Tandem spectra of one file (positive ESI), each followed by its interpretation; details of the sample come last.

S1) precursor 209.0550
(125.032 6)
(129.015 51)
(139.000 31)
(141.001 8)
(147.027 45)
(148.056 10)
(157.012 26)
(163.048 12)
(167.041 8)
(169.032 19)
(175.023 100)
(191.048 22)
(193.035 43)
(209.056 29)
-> Tentative composition C9H9N2O4+. Possibly formed in the source. Much of the strong signal is not assigned to this ion. Retention 18 s.

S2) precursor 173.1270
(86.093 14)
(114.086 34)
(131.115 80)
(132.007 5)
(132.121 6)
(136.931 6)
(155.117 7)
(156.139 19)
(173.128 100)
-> Tentative composition C8H17N2O2+. A better scan would help confirm this. Much of the strong signal is not assigned to this ion. Retention 39 s.

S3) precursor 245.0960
(125.062 5)
(132.062 5)
(145.927 5)
(153.067 13) [C7H9N2O2+]
(155.026 7) [C6H7N2OS+]
(162.083 7)
(164.031 5)
(181.063 6) [C5H13N2O3S+]
(181.095 100) [C9H13N2O2+]
(182.060 7)
(182.095 10)
(185.070 5)
(234.060 8)
(245.095 7) [C10H17N2O3S+ precursor]
-> C10H17N2O3S+; most likely C10H16N2O3S as [M+H]+. No structure assigned. A better scan would help confirm this. Retention 45 s.

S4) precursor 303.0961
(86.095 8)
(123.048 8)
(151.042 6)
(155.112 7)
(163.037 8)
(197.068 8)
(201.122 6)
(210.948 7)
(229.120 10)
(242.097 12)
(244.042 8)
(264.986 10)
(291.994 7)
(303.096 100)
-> Composition C13H16N2NaO5+; not identified further. Another ion of the same compound would help confirm this. Retention 53 s.

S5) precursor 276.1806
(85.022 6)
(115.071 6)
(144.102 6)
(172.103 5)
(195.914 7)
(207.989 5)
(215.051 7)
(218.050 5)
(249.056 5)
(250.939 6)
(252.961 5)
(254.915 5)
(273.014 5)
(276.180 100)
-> Composition C13H26NO5+; not identified further. A better scan would help confirm this. Retention 90 s.

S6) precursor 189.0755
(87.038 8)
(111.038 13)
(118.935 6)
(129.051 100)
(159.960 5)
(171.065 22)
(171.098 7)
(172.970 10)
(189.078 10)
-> Tentative composition C8H13O5+. Much of the strong signal is not assigned to this ion. Retention 98 s.

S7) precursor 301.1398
(130.046 28)
(130.077 17)
(137.057 31)
(154.086 26) [C8H12NO2+]
(155.068 17) [C8H11O3+]
(172.097 100) [C8H14NO3+]
(186.047 11)
(238.108 41) [C12H16NO4+]
(256.118 29) [C12H18NO5+]
(266.125 20)
(282.983 19)
(284.112 14) [C13H18NO6+]
(299.162 15)
(301.136 48) [C13H21N2O6+ precursor]
-> Tentative composition C13H21N2O6+. Class: Carboxylic acids and derivatives. Retention 110 s.

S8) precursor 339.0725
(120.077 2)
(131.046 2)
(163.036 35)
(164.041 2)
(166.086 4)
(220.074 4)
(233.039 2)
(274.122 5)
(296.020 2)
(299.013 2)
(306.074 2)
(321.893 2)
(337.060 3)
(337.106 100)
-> Tentative composition C15H15O9+. Much of the strong signal is not assigned to this ion. Retention 116 s.

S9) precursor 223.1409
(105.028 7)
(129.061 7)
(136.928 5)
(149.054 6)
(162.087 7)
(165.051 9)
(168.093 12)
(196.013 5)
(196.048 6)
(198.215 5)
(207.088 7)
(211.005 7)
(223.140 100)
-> Composition C10H20N2NaO2+; not identified further. Another ion of the same compound would help confirm this. Retention 124 s.

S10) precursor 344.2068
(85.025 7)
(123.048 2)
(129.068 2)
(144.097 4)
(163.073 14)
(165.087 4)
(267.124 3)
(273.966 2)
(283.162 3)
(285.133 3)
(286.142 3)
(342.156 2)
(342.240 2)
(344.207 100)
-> Tentative composition C17H30NO6+. The call may need more than this one scan. Retention 128 s.

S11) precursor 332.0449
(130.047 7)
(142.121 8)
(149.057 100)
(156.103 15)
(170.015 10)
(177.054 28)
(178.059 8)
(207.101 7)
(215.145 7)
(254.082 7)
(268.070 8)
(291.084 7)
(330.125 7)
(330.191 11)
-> Tentative composition C12H14NO8S+. A better scan would help confirm this. Much of the strong signal is not assigned to this ion. Retention 129 s.

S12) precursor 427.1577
(114.063 4)
(136.075 4)
(150.074 89) [C5H12NO4+]
(151.077 9)
(232.034 5) [C10H6N3O4+]
(249.143 5)
(251.123 6) [C10H15N6O2+]
(253.145 6)
(282.118 5)
(284.021 4)
(285.128 5)
(295.115 100) [C11H15N6O4+]
(296.118 11)
(427.153 9) [C16H23N6O8+ precursor]
-> Tentatively CC(O)C(NC(=O)N(C)c1ncnc2c1ncn2C1OC(CO)C(O)C1O)C(=O)O (C16H22N6O8, [M+H]+). Retention 138 s.
Ranked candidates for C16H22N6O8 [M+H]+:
- CC(O)C(NC(=O)N(C)c1ncnc2c1ncn2C1OC(CO)C(O)C1O)C(=O)O 0.57
- something else 0.43

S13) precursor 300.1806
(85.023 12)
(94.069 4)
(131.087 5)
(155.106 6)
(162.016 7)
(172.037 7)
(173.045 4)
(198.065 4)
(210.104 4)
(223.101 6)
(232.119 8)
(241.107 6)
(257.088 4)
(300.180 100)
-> Losses from the precursor: C3H9N to 241.107, C5H8 to 232.119. Formula: undetermined. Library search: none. Retention 138 s.

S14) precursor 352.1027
(130.063 61)
(141.018 12) [C6H5O4+]
(159.025 5)
(172.074 18) [C11H10NO+]
(174.055 23) [C10H8NO2+]
(175.062 5)
(176.068 100) [C10H10NO2+]
(177.073 9)
(218.081 25) [C12H12NO3+]
(288.088 8) [C15H14NO5+]
(306.097 6) [C15H16NO6+]
(316.083 7) [C16H14NO6+]
(334.094 12) [C16H16NO7+]
(350.116 19)
-> Tentative composition C16H18NO8+. Another ion of the same compound would help confirm this. Retention 149 s.

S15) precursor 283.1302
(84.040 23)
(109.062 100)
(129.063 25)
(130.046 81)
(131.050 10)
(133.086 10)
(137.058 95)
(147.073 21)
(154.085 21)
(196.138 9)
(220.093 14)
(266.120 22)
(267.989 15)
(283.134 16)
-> Tentative composition C13H19N2O5+. A better scan would help confirm this. Much of the strong signal is not assigned to this ion. Retention 152 s.

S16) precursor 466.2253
(122.024 14) [C6H4NO2+]
(137.055 11)
(179.068 11) [C10H11O3+]
(268.178 6)
(281.193 5)
(288.129 7)
(309.180 12) [C21H25O2+]
(327.191 18) [C21H27O3+]
(345.206 100)
(346.220 10)
(347.213 6)
(449.195 26) [C24H33O6S+]
(450.194 12) [C23H32NO6S+]
(466.226 79) [C24H36NO6S+ precursor]
-> Tentative composition C24H36NO6S+. Retention 154 s.

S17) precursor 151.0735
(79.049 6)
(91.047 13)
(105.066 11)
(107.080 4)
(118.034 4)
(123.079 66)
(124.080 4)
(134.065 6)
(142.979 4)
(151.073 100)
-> Losses from the precursor: CO to 123.079. Formula: undetermined. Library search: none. Retention 155 s.

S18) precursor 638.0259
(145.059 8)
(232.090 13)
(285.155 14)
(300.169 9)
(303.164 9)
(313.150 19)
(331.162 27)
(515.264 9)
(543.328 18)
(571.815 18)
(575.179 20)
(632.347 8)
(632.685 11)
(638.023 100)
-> Small ions: 145.059 C5H9N2O3+. Formula: undetermined. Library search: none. Retention 162 s.

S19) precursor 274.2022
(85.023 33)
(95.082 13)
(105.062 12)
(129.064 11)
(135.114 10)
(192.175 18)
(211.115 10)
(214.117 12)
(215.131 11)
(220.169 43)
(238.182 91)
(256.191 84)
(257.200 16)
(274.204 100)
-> Losses from the precursor: H2O to 256.191, 2 H2O to 238.182, 3 H2O to 220.169. Formula: undetermined. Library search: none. Retention 163 s.

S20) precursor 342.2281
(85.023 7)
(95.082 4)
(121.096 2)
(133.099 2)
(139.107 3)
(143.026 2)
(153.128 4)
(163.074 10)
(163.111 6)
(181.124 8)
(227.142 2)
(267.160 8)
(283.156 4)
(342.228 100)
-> Tentative composition C18H32NO5+. The call may need more than this one scan. Retention 164 s.

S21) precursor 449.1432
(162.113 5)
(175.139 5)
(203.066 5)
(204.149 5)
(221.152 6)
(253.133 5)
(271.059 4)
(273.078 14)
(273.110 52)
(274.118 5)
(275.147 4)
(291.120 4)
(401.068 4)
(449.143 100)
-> Losses from the precursor: C6H8O6 to 273.110. Formula: undetermined. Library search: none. Retention 165 s.

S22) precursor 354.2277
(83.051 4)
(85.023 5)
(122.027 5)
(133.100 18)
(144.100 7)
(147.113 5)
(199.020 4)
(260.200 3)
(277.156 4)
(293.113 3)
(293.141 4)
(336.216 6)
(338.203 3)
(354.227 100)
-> Tentative composition C19H32NO5+. Retention 166 s.

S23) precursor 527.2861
(159.115 11) [C12H15+]
(215.139 12)
(255.209 73) [C19H27+]
(256.215 12)
(267.210 15) [C20H27+]
(279.213 36) [C14H31O5+]
(285.216 22)
(297.222 100) [C21H29O+]
(299.233 14) [C21H31O+]
(315.229 71) [C21H31O2+]
(316.231 24)
(461.257 14)
(491.258 26) [C27H39O8+]
(492.267 18)
-> Tentative composition C27H43O10+. Retention 171 s.

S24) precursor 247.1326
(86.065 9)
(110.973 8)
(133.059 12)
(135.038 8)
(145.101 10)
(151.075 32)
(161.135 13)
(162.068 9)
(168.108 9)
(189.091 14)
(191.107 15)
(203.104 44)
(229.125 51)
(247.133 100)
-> Composition C15H19O3+; not identified further. Retention 172 s.

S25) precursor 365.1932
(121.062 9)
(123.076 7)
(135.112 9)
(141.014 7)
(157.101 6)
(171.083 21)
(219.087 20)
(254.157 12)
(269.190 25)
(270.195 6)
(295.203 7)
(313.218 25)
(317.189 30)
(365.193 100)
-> Losses from the precursor: CH4S to 317.189. Formula: undetermined. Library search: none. Retention 175 s.

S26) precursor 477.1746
(76.031 6)
(235.179 6)
(244.089 6)
(263.201 6) [C17H27O2+]
(277.144 6) [C16H21O4+]
(279.156 8)
(285.200 6)
(300.157 53)
(301.149 39) [C11H25O9+]
(302.149 13)
(302.233 8)
(305.215 6)
(386.792 6)
(477.173 100) [C22H30NaO10+ precursor]
-> Tentatively alpha-CEHC glucuronide, Cc1c(C)c2c(c(C)c1OC1OC(C(=O)O)C(O)C(O)C1O)CCC(C)(CCC(=O)O)O2 or a related isomer (C22H30O10, [M+Na]+). Another ion of the same compound would help confirm this. Retention 177 s.

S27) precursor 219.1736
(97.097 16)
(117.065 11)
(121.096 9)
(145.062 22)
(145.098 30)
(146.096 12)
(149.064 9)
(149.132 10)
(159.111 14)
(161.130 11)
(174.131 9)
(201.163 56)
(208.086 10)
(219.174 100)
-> Tentative composition C15H23O+. Retention 178 s.

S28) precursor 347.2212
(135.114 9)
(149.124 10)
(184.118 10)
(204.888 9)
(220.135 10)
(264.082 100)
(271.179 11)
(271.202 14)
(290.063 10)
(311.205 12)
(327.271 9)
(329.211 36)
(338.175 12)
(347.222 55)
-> Tentative composition C21H31O4+. Much of the strong signal is not assigned to this ion. Retention 180 s.

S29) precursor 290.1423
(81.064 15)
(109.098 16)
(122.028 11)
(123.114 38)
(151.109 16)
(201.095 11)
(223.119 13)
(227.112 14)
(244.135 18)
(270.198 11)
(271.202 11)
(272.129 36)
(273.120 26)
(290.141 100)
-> Losses from the precursor: H2O to 272.129, CH2O2 to 244.135. Formula: undetermined. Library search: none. Retention 184 s.

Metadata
Species: Homo sapiens
Acquired on: maXis
Material: urine
Clinical group: healthy
Dataset: DrugMetabolism
